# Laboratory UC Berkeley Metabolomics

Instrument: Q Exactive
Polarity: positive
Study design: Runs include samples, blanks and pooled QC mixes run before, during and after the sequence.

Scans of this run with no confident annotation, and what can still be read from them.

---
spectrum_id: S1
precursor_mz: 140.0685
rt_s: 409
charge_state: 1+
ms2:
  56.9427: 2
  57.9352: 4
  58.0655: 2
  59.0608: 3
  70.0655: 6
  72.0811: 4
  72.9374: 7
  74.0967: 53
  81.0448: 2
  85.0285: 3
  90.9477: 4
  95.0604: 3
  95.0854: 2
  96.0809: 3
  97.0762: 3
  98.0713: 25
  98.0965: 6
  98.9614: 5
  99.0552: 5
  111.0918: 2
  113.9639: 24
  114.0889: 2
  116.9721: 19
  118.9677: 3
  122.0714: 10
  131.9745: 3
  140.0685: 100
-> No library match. No formula scored well. Fragments with one fitting formula: 99.0552 C4H7N2O+, 95.0604 C5H7N2+, 72.0811 C4H10N+, 70.0655 C4H8N+.

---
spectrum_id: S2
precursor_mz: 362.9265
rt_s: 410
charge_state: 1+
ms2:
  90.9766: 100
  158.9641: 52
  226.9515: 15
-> Probably not a sample metabolite as such: salt cluster ion, C5H5O10Na6+.

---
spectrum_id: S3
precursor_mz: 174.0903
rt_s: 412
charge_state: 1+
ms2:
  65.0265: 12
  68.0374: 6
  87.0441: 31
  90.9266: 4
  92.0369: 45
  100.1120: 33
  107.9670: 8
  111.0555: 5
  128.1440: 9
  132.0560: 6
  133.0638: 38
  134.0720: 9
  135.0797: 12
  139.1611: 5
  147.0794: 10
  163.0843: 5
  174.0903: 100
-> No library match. No formula scored well. Neutral losses: HCN to 147.0794. Fragments with one fitting formula: 100.1120 C6H14N+.

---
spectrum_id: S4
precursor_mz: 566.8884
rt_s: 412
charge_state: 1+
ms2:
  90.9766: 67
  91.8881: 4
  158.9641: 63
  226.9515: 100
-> Likely inorganic or metal-containing ion.

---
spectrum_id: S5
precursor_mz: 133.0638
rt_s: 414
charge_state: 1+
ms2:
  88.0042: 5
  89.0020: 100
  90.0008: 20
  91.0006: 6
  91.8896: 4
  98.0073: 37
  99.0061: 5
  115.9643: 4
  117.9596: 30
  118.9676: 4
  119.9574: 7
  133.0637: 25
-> Best ion formula, uncertain: C9H9O+. This spectrum alone may not be enough to confirm it.
Possible structures for C9H10O2 [M+H-H2O]+ (probability): 2,4-dimethylbenzoic acid, Cc1ccc(C(=O)O)c(C)c1: 0.04; 3,4-Dimethylbenzoic acid, Cc1ccc(C(=O)O)cc1C: 0.04; 3,5-dimethylbenzoic acid, Cc1cc(C)cc(C(=O)O)c1: 0.03; none of these: 0.89

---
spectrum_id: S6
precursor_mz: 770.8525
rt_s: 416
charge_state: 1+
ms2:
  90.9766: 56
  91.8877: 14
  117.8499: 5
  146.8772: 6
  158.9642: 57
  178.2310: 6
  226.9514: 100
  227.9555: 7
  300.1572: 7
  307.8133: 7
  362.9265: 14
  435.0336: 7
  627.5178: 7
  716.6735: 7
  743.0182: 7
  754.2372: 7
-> Probably not a sample metabolite as such: salt cluster ion, C11H11O22Na12+. A better scan would help confirm this.

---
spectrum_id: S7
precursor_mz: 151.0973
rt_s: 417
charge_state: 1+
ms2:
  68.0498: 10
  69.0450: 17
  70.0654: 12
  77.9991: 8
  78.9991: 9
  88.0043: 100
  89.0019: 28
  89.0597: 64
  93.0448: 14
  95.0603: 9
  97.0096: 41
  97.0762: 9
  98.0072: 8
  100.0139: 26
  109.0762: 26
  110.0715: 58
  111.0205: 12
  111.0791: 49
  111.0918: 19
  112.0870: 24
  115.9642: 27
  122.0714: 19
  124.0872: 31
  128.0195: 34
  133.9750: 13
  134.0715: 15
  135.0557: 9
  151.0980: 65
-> The ion is C7H11N4+. A better scan would help confirm this.

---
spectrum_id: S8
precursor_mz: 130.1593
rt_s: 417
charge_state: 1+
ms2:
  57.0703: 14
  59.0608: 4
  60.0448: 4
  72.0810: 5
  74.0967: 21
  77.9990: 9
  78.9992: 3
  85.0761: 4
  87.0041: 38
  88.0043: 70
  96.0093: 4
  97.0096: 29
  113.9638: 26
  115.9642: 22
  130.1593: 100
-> Best ion formula, uncertain: C8H20N+. Possibly formed in the source. Some main peaks are unassigned, so the spectrum may be mixed.

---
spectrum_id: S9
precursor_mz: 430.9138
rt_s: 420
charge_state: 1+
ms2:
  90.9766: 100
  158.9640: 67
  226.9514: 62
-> Likely inorganic or metal-containing ion.

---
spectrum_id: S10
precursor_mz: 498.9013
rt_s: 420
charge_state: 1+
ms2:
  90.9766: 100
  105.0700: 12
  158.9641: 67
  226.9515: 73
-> Probably not a sample metabolite as such: salt cluster ion, C7H3O10F6Na6+.

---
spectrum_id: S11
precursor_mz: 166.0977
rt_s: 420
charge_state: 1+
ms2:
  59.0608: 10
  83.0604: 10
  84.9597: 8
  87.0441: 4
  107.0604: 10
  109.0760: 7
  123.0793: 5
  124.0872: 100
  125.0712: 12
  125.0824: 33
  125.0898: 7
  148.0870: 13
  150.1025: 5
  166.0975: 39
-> C8H12N3O+; most likely C8H11N3O as [M+H]+. No structure assigned.
Fragment ions: m/z 166.0975 C8H12N3O+ precursor; m/z 148.0870 C8H10N3+ loss of H2O; m/z 125.0712 C6H9N2O+ loss of C2H3N; m/z 124.0872 C6H10N3+ loss of C2H2O; m/z 109.0760 C6H9N2+ loss of C2H3NO; m/z 107.0604 C6H7N2+ loss of C2H5NO; m/z 83.0604 C4H7N2+ loss of C4H5NO; m/z 59.0608 C2H7N2+ loss of C6H5NO
Possible structures for C8H11N3O [M+H]+ (probability): N-(2,5-dimethylpyrimidin-4-yl)acetamide, CC(=O)Nc1nc(C)ncc1C (in silico): 0.09; CC(=O)Nc1cnc(C)nc1C (in silico): 0.04; CC(=O)Nc1nc(C)cnc1C (in silico): 0.04; none of these: 0.83

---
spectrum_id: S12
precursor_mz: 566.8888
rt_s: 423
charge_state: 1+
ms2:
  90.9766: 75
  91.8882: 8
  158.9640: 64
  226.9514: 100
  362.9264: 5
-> Likely inorganic or metal-containing ion.

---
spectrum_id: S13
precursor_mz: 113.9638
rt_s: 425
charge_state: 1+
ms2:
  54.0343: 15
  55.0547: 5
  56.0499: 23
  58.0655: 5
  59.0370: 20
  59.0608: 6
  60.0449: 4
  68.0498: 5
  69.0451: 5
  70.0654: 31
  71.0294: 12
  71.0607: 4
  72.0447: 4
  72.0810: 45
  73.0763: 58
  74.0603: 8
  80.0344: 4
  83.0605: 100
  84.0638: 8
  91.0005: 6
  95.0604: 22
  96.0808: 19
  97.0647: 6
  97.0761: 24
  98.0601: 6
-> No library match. No formula scored well.

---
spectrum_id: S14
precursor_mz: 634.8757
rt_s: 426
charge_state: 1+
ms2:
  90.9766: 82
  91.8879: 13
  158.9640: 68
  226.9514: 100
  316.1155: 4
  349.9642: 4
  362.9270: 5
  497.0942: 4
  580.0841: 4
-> Likely inorganic or metal-containing ion.

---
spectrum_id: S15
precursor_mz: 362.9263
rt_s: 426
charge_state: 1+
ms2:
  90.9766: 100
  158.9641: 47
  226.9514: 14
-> Probably not a sample metabolite as such: salt cluster ion, C5H5O10Na6+.

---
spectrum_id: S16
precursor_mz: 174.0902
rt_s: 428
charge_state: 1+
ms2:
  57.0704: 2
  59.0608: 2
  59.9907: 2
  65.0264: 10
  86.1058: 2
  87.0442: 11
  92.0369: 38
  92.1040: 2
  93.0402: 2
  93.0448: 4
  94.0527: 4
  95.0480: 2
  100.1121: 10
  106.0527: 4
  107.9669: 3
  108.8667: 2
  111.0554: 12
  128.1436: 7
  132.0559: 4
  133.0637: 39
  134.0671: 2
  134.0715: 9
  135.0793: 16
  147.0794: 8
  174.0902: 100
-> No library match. No formula scored well. Neutral losses: HCN to 147.0794. Fragments with one fitting formula: 100.1121 C6H14N+.

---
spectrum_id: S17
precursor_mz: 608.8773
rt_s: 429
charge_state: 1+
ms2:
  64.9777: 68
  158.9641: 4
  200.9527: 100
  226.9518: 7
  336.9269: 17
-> Likely inorganic or metal-containing ion.

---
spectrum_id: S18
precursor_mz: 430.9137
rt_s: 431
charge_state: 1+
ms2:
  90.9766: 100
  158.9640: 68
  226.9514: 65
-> Likely inorganic or metal-containing ion.

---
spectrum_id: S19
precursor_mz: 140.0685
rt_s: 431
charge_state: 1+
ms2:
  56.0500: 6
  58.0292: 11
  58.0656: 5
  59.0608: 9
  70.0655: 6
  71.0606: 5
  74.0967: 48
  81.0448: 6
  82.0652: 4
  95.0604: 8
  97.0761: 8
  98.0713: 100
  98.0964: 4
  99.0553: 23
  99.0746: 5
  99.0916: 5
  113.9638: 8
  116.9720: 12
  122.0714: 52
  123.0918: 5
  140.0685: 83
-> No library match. No formula scored well. Fragments with one fitting formula: 99.0553 C4H7N2O+, 95.0604 C5H7N2+, 81.0448 C4H5N2+, 70.0655 C4H8N+, 59.0608 C2H7N2+, 58.0656 C3H8N+, 58.0292 C2H4NO+, 56.0500 C3H6N+.
